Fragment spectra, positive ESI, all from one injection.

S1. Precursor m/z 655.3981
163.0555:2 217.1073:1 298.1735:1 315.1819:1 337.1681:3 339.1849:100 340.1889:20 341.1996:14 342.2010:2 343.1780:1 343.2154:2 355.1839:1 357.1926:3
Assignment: Composition C40H56NaO6+; not identified further. Some main peaks are unassigned, so the spectrum may be mixed. Retention time: 4.7 min.

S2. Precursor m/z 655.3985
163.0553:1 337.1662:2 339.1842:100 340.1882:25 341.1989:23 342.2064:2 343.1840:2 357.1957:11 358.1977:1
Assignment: Composition C40H56NaO6+; not identified further. Some main peaks are unassigned, so the spectrum may be mixed. Retention time: 4.6 min.

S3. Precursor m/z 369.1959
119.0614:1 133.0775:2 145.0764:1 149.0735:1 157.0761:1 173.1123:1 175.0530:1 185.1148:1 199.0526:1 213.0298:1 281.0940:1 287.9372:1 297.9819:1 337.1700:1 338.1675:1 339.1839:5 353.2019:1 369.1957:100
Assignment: Mass differences fit CH2O to 339.1839, CH4O to 337.1700. By mass alone: 157.0761 C10H9N2+, 145.0764 C9H9N2+. Retention time: 4.8 min.

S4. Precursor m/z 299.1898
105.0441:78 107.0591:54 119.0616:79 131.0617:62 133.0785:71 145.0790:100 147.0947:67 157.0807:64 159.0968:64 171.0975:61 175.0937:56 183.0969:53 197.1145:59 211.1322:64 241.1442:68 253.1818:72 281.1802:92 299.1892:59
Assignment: Unknown. Retention time: 4.6 min.

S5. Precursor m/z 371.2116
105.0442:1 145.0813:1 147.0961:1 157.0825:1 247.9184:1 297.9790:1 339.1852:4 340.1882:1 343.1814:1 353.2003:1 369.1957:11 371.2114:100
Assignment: Ranked ion formulas (unconfirmed): C25H27N2O+, score 0.71; C17H31N4O3S+, score 0.13. The first would be C25H26N2O as [M+H]+. Assuming C25H27N2O+: main product ions: 353.2003 C25H25N2+, 343.1814 C23H23N2O+, 339.1852 C24H23N2+, 105.0442 C6H5N2+. Mass differences fit CH4O to 339.1852. Retention time: 4.7 min.

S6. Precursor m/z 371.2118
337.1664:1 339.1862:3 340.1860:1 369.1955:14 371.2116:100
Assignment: Ion formula probably C25H27N2O+. Retention time: 4.9 min.

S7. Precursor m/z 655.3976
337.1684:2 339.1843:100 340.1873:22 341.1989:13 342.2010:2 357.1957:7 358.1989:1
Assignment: Composition C40H56NaO6+; not identified further. Some main peaks are unassigned, so the spectrum may be mixed. Retention time: 4.6 min.

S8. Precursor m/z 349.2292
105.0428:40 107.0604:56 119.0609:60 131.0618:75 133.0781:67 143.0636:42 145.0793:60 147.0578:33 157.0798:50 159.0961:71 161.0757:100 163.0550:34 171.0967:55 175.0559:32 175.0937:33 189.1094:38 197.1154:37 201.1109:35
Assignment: By mass alone: 119.0609 C7H7N2+, 107.0604 C6H7N2+. Retention time: 4.9 min.

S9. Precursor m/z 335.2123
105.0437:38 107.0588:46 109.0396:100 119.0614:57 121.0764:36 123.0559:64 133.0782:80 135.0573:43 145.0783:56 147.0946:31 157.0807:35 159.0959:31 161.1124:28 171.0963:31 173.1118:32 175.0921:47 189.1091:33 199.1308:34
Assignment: By mass alone: 123.0559 C6H7N2O+, 121.0764 C7H9N2+, 109.0396 C5H5N2O+. Retention time: 4.7 min.

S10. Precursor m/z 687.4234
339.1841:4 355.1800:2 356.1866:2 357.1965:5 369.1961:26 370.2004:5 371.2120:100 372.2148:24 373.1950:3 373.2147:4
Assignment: Ranked ion formulas (unconfirmed): C38H59N2O9+, score 0.21. Retention time: 4.7 min.

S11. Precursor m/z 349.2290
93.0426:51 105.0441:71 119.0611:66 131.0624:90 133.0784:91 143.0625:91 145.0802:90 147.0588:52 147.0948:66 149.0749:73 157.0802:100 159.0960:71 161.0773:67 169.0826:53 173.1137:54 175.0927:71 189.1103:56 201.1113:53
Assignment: No annotation. Retention time: 4.7 min.

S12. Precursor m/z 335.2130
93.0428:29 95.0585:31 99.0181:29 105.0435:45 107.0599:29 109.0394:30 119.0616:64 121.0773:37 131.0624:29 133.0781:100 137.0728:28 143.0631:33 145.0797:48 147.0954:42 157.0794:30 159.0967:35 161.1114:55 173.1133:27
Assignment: By mass alone: 109.0394 C5H5N2O+, 107.0599 C6H7N2+. Retention time: 4.8 min.

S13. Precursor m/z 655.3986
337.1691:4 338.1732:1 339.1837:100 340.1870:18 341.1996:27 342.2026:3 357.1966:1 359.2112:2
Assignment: Composition C40H56NaO6+; not identified further. Some main peaks are unassigned, so the spectrum may be mixed. Retention time: 4.9 min.

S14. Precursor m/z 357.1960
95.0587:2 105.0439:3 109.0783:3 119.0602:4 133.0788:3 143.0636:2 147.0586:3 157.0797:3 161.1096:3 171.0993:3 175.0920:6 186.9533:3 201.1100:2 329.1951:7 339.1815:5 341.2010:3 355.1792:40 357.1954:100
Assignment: Ranked ion formulas (unconfirmed): C16H29N4O3S+, score 0.09. By mass alone: 119.0602 C7H7N2+. Retention time: 4.7 min.

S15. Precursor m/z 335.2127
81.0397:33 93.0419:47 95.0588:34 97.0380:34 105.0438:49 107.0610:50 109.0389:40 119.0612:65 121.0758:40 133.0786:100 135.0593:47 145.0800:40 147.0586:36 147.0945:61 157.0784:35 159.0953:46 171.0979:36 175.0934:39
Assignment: By mass alone: 121.0758 C7H9N2+, 107.0610 C6H7N2+. Retention time: 4.8 min.

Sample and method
MS platform: maXis
Sample: run type: standard; extract: dichloromethane-methanol (1:1); method: C18 reverse phase, ESI positive, maXis
Dataset: Sarcophyton coral samples from Palau
Repository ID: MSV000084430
